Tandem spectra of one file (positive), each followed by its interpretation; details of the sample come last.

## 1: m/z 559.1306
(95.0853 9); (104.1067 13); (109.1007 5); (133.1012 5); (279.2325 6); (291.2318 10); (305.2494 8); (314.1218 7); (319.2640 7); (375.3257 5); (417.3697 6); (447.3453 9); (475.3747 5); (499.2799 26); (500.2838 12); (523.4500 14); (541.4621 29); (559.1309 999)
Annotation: Fragments with one fitting formula: 133.1012 C10H13+, 109.1007 C8H13+, 104.1067 C5H14NO+, 95.0853 C7H11+. Possible markers: 104.1067 (choline). No confident formula. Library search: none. Observed at 527 s.

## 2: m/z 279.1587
(92.9089 12); (95.0855 37); (109.1013 23); (123.1166 23); (123.9730 14); (149.0234 999) C8H5O3+; (183.0421 12); (229.9235 48); (239.9212 29); (250.2690 13); (261.2204 20)
Annotation: Ion C16H23O4+, likely [M+H]+ of C16H22O4; structure open. (p = 0.92). Observed at 529 s.
Chance of each structure for C16H22O4 [M+H]+: Dibutyl phthalate, CCCCOC(=O)c1ccccc1C(=O)OCCCC 30%; Diisobutyl phthalate, CC(C)COC(=O)c1ccccc1C(=O)OCC(C)C 8%; MEHP, CCCCC(CC)COC(=O)c1ccccc1C(=O)O 5%; Octyl hydrogen phthalate, CCCCCCCCOC(=O)c1ccccc1C(=O)O 5%; none of these 52%

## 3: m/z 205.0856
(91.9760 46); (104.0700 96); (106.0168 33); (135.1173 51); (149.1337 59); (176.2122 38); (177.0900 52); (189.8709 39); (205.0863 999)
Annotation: Ion formula C12H13O3+; adduct and structure open. A better scan would help confirm this. Observed at 533 s.

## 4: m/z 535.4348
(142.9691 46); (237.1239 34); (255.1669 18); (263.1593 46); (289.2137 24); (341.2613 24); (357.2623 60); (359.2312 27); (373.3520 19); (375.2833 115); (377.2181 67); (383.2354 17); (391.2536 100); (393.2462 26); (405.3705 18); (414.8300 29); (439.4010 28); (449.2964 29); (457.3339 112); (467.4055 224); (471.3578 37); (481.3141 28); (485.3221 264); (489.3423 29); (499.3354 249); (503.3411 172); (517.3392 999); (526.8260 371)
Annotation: Ion formula probably C33H59O5+. A better scan would help confirm this. Much of the strong signal is not assigned to this ion. Observed at 538 s.

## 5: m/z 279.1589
(91.8859 15); (95.0853 46) C7H11+; (103.8543 13); (109.1010 36); (149.0234 999) C8H5O3+; (151.1106 17); (158.1965 14); (201.0451 18); (260.8439 14)
Annotation: Ion C16H23O4+, likely [M+H]+ of C16H22O4; structure open. (p = 0.96). Observed at 541 s.
Chance of each structure for C16H22O4 [M+H]+: Dibutyl phthalate, CCCCOC(=O)c1ccccc1C(=O)OCCCC 30%; Diisobutyl phthalate, CC(C)COC(=O)c1ccccc1C(=O)OCC(C)C 11%; MEHP, CCCCC(CC)COC(=O)c1ccccc1C(=O)O 7%; Octyl hydrogen phthalate, CCCCCCCCOC(=O)c1ccccc1C(=O)O 5%; none of these 47%

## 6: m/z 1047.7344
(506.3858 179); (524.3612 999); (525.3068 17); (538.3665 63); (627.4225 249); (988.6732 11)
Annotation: Ion formula C52H109N2O14P2+; adduct and structure open. A better scan would help confirm this. Much of the strong signal is not assigned to this ion. Observed at 543 s.

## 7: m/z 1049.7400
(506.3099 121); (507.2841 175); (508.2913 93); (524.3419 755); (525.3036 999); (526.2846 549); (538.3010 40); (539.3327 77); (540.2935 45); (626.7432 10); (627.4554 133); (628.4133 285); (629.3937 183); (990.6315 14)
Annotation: Ion formula probably C52H109N2O14P2+. What was isolated is the M+2 isotope of that ion. Observed at 546 s.

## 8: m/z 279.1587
(95.0853 31); (109.1013 27); (123.1167 17); (137.0968 13); (137.1328 24); (149.0234 999) C8H5O3+; (156.8702 11); (180.8347 12); (195.1366 13); (201.0459 19); (229.2386 12); (229.9242 25); (248.1553 13); (253.1638 12); (261.2203 20)
Annotation: Tentatively Dibutyl phthalate, CCCCOC(=O)c1ccccc1C(=O)OCCCC or a related isomer (C16H22O4, [M+H]+). Class: Benzene and substituted derivatives. (p = 0.51). Observed at 551 s.
Chance of each structure for C16H22O4 [M+H]+: Dibutyl phthalate, CCCCOC(=O)c1ccccc1C(=O)OCCCC 51%; Diisobutyl phthalate, CC(C)COC(=O)c1ccccc1C(=O)OCC(C)C 7%; MEHP, CCCCC(CC)COC(=O)c1ccccc1C(=O)O 5%; none of these 37%

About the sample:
Sample origin: Homo sapiens
Acquired on: LTQ Velos ETD
Sample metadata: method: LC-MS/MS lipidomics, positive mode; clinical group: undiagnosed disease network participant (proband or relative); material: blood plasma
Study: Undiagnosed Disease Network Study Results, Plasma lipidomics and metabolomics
